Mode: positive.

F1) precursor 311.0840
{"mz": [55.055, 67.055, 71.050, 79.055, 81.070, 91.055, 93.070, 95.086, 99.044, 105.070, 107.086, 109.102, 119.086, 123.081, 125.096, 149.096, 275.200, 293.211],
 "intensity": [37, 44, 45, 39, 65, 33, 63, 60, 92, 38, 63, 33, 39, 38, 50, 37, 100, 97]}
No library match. Formula: undetermined. Small ions: 107.086 C8H11+, 95.086 C7H11+, 93.070 C7H9+, 81.070 C6H9+, 71.050 C4H7O+. tR 307 s.

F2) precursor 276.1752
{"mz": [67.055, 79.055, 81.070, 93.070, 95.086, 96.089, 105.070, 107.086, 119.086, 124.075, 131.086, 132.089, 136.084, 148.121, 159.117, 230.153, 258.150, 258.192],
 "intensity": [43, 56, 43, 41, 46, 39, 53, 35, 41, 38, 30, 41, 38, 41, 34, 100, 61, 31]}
Ion formula probably C20H22N+. A better scan would help confirm this. tR 302 s.

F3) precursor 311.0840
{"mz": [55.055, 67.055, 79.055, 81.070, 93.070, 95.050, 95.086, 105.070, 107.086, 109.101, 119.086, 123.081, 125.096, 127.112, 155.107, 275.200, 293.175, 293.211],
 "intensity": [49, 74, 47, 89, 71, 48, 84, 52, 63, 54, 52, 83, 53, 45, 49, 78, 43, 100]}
Ion formula probably C12H15N4O4S+. A better scan would help confirm this. Estimated probability 0.69. tR 303 s.

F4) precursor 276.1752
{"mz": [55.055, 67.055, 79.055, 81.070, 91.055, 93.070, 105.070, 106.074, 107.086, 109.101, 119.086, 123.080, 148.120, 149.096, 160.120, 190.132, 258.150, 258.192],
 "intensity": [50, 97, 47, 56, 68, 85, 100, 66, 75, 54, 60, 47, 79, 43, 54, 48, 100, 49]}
Fragments: 105.070 C8H9+, 67.055 C5H7+. Ion formula probably C20H22N+. tR 307 s.

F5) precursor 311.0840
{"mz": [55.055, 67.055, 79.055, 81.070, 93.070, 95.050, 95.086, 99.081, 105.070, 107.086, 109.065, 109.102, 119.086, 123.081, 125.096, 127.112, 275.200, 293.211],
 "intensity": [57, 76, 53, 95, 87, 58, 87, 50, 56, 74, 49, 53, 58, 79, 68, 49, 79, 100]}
Ion formula probably C12H15N4O4S+. A better scan would help confirm this. Estimated probability 0.69. tR 303 s.

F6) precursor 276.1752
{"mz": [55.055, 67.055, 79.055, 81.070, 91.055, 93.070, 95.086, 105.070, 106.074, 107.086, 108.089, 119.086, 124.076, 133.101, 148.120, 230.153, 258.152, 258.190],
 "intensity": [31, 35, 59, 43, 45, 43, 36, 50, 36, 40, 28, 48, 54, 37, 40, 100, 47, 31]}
Ion formula probably C20H22N+. A better scan would help confirm this. tR 301 s.

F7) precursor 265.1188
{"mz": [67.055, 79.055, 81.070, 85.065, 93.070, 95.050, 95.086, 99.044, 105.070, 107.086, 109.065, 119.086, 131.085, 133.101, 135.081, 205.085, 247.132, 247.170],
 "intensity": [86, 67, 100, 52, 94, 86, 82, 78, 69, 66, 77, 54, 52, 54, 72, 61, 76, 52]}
[M+H]+ of C13H16N2O4, probably Phenylacetylglutamine, NC(=O)CCC(NC(=O)Cc1ccccc1)C(=O)O. A better scan would help confirm this. Estimated probability 0.75. tR 306 s.
Candidates for C13H16N2O4 [M+H]+, with the chance of each: 75% Phenylacetylglutamine, NC(=O)CCC(NC(=O)Cc1ccccc1)C(=O)O | 25% none of these

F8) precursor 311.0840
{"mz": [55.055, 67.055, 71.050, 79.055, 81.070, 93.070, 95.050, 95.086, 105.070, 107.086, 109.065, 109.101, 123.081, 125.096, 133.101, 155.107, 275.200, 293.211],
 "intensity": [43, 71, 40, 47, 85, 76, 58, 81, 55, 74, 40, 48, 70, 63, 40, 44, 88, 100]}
Ion formula probably C12H15N4O4S+. A better scan would help confirm this. Estimated probability 0.68. tR 304 s.

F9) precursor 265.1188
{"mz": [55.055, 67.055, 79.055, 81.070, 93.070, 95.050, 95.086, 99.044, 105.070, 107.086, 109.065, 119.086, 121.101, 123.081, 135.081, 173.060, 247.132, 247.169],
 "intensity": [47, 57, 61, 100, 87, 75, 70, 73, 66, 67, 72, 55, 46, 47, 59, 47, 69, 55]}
[M+H]+ of C13H16N2O4, probably Phenylacetylglutamine, NC(=O)CCC(NC(=O)Cc1ccccc1)C(=O)O. A better scan would help confirm this. Estimated probability 0.75. tR 306 s.
Candidates for C13H16N2O4 [M+H]+, with the chance of each: 75% Phenylacetylglutamine, NC(=O)CCC(NC(=O)Cc1ccccc1)C(=O)O | 25% none of these

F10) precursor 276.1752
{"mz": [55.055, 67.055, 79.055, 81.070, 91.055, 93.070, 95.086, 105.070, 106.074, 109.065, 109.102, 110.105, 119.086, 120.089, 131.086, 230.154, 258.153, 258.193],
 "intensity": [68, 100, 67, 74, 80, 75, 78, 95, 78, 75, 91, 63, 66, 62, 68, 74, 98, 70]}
Ion formula probably C20H22N+. A better scan would help confirm this. tR 306 s.

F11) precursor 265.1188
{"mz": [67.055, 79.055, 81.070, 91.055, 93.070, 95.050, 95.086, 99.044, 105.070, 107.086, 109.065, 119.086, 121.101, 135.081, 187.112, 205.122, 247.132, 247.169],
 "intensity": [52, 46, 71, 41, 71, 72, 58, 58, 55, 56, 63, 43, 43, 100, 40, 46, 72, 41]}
[M+H]+ of C13H16N2O4, probably Phenylacetylglutamine, NC(=O)CCC(NC(=O)Cc1ccccc1)C(=O)O. Likely class: Carboxylic acids and derivatives. A better scan would help confirm this. Estimated probability 0.74. tR 302 s.
Candidates for C13H16N2O4 [M+H]+, with the chance of each: 74% Phenylacetylglutamine, NC(=O)CCC(NC(=O)Cc1ccccc1)C(=O)O | 26% none of these

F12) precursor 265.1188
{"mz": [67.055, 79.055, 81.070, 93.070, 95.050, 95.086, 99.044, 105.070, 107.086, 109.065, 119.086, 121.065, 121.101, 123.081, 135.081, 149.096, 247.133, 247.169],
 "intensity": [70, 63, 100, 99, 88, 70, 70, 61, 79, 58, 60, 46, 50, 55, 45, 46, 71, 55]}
[M+H]+ of C13H16N2O4, probably Phenylacetylglutamine, NC(=O)CCC(NC(=O)Cc1ccccc1)C(=O)O. A better scan would help confirm this. Estimated probability 0.75. tR 308 s.
Candidates for C13H16N2O4 [M+H]+, with the chance of each: 75% Phenylacetylglutamine, NC(=O)CCC(NC(=O)Cc1ccccc1)C(=O)O | 25% none of these

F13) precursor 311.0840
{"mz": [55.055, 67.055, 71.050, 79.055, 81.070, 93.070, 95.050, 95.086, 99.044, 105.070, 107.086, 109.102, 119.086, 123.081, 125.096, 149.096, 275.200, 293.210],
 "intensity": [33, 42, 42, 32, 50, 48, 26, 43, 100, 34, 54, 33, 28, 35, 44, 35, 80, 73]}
Ion formula probably C12H15N4O4S+. A better scan would help confirm this. Estimated probability 0.52. tR 307 s.
Candidates for C12H14N4O4S [M+H]+, with the chance of each: 20% Sulfadimethoxine, COc1cc(NS(=O)(=O)c2ccc(N)cc2)nc(OC)n1 | 4% Sulfadoxine, COc1ncnc(NS(=O)(=O)c2ccc(N)cc2)c1OC | 76% none of these

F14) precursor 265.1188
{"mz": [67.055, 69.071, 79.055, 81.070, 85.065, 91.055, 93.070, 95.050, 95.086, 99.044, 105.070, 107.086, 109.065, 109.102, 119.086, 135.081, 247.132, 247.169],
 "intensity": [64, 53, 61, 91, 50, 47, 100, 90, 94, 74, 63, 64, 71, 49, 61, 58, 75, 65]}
[M+H]+ of C13H16N2O4, probably Phenylacetylglutamine, NC(=O)CCC(NC(=O)Cc1ccccc1)C(=O)O. Likely class: Carboxylic acids and derivatives. A better scan would help confirm this. Estimated probability 0.75. tR 307 s.
Candidates for C13H16N2O4 [M+H]+, with the chance of each: 75% Phenylacetylglutamine, NC(=O)CCC(NC(=O)Cc1ccccc1)C(=O)O | 25% none of these

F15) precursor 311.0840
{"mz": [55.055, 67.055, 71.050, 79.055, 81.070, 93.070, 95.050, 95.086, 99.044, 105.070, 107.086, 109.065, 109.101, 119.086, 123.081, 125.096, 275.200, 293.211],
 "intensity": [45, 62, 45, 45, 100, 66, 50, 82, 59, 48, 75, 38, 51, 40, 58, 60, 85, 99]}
Tentatively Sulfadimethoxine, COc1cc(NS(=O)(=O)c2ccc(N)cc2)nc(OC)n1 or a related isomer (C12H14N4O4S, [M+H]+). A better scan would help confirm this. Estimated probability 0.50. tR 305 s.
Candidates for C12H14N4O4S [M+H]+, with the chance of each: 24% Sulfadimethoxine, COc1cc(NS(=O)(=O)c2ccc(N)cc2)nc(OC)n1 | 5% Sulfadoxine, COc1ncnc(NS(=O)(=O)c2ccc(N)cc2)c1OC | 71% none of these

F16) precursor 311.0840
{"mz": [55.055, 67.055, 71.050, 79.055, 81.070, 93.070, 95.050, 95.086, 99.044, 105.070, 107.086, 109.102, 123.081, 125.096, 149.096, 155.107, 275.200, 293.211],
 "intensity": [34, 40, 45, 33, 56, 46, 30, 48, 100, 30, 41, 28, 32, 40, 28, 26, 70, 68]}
Ion formula probably C12H15N4O4S+. A better scan would help confirm this. Estimated probability 0.63. tR 306 s.
Candidates for C12H14N4O4S [M+H]+, with the chance of each: 24% Sulfadimethoxine, COc1cc(NS(=O)(=O)c2ccc(N)cc2)nc(OC)n1 | 5% Sulfadoxine, COc1ncnc(NS(=O)(=O)c2ccc(N)cc2)c1OC | 71% none of these

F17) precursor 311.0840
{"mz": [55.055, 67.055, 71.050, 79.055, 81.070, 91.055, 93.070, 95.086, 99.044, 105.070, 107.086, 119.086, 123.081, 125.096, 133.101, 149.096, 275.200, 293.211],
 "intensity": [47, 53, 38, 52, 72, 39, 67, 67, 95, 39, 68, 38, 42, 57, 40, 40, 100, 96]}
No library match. Formula: undetermined. Small ions: 107.086 C8H11+, 95.086 C7H11+, 93.070 C7H9+, 81.070 C6H9+, 67.055 C5H7+. tR 308 s.

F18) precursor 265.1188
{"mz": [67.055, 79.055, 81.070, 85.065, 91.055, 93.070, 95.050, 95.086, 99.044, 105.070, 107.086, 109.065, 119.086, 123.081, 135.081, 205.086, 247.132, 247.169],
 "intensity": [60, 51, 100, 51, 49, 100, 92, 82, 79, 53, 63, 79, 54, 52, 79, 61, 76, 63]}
[M+H]+ of C13H16N2O4, probably Phenylacetylglutamine, NC(=O)CCC(NC(=O)Cc1ccccc1)C(=O)O. Likely class: Carboxylic acids and derivatives. A better scan would help confirm this. Estimated probability 0.74. tR 304 s.
Candidates for C13H16N2O4 [M+H]+, with the chance of each: 74% Phenylacetylglutamine, NC(=O)CCC(NC(=O)Cc1ccccc1)C(=O)O | 26% none of these

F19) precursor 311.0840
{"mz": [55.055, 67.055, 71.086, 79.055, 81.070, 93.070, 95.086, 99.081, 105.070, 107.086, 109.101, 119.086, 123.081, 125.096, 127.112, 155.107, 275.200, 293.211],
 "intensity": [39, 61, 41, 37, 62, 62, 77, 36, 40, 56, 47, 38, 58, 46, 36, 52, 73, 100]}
Ion formula probably C12H15N4O4S+. A better scan would help confirm this. Estimated probability 0.69. tR 302 s.

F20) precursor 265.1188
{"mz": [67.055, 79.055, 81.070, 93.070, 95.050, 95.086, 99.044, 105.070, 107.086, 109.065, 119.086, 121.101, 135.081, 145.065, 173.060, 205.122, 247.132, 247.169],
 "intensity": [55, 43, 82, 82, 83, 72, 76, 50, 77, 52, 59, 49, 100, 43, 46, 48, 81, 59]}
[M+H]+ of C13H16N2O4, probably Phenylacetylglutamine, NC(=O)CCC(NC(=O)Cc1ccccc1)C(=O)O. A better scan would help confirm this. Estimated probability 0.73. tR 302 s.
Candidates for C13H16N2O4 [M+H]+, with the chance of each: 73% Phenylacetylglutamine, NC(=O)CCC(NC(=O)Cc1ccccc1)C(=O)O | 27% none of these

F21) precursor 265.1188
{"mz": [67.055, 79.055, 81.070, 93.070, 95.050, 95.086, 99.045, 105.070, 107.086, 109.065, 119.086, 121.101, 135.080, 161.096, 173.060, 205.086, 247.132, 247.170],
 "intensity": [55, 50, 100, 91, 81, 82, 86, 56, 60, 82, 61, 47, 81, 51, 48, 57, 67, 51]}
[M+H]+ of C13H16N2O4, probably Phenylacetylglutamine, NC(=O)CCC(NC(=O)Cc1ccccc1)C(=O)O. A better scan would help confirm this. Estimated probability 0.74. tR 305 s.
Candidates for C13H16N2O4 [M+H]+, with the chance of each: 74% Phenylacetylglutamine, NC(=O)CCC(NC(=O)Cc1ccccc1)C(=O)O | 26% none of these

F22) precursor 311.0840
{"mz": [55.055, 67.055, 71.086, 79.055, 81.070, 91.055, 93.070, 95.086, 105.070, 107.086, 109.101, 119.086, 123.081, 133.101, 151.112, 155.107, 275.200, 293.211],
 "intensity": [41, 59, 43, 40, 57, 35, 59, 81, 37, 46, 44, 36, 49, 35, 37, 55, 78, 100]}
Ion formula probably C12H15N4O4S+. A better scan would help confirm this. Estimated probability 0.65. tR 302 s.

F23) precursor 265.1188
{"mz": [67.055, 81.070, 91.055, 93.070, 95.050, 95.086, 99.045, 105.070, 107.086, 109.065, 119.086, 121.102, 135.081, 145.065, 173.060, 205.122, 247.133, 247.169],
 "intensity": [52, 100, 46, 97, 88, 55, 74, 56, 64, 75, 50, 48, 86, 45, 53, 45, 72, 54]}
[M+H]+ of C13H16N2O4, probably Phenylacetylglutamine, NC(=O)CCC(NC(=O)Cc1ccccc1)C(=O)O. Likely class: Carboxylic acids and derivatives. A better scan would help confirm this. Estimated probability 0.74. tR 304 s.
Candidates for C13H16N2O4 [M+H]+, with the chance of each: 74% Phenylacetylglutamine, NC(=O)CCC(NC(=O)Cc1ccccc1)C(=O)O | 26% none of these

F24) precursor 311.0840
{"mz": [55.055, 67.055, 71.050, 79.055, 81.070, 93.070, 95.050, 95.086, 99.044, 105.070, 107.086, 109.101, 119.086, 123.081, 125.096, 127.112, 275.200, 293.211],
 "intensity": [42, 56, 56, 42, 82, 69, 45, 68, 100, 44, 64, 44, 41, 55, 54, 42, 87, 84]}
Tentatively Sulfadimethoxine, COc1cc(NS(=O)(=O)c2ccc(N)cc2)nc(OC)n1 or a related isomer (C12H14N4O4S, [M+H]+). A better scan would help confirm this. Estimated probability 0.51. tR 305 s.
Candidates for C12H14N4O4S [M+H]+, with the chance of each: 28% Sulfadimethoxine, COc1cc(NS(=O)(=O)c2ccc(N)cc2)nc(OC)n1 | 5% Sulfadoxine, COc1ncnc(NS(=O)(=O)c2ccc(N)cc2)c1OC | 67% none of these

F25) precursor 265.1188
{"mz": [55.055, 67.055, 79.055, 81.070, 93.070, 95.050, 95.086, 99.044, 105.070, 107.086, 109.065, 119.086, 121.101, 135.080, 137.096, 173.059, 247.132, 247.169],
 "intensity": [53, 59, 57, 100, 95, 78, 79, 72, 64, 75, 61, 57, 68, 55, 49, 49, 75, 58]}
[M+H]+ of C13H16N2O4, probably Phenylacetylglutamine, NC(=O)CCC(NC(=O)Cc1ccccc1)C(=O)O. A better scan would help confirm this. Estimated probability 0.75. tR 308 s.
Candidates for C13H16N2O4 [M+H]+, with the chance of each: 75% Phenylacetylglutamine, NC(=O)CCC(NC(=O)Cc1ccccc1)C(=O)O | 25% none of these

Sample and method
Source given for the study: chemicals
Acquired on: Q Exactive Plus
Study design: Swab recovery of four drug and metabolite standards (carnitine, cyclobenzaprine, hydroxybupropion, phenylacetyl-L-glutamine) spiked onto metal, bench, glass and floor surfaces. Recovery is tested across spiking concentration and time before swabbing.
Dose: 10 uM
Time: 10080 min
Material: phenylacetyl L-glutamine
Setting: Glass surface
Project: Swabbing Project Massive Documents data
Keywords: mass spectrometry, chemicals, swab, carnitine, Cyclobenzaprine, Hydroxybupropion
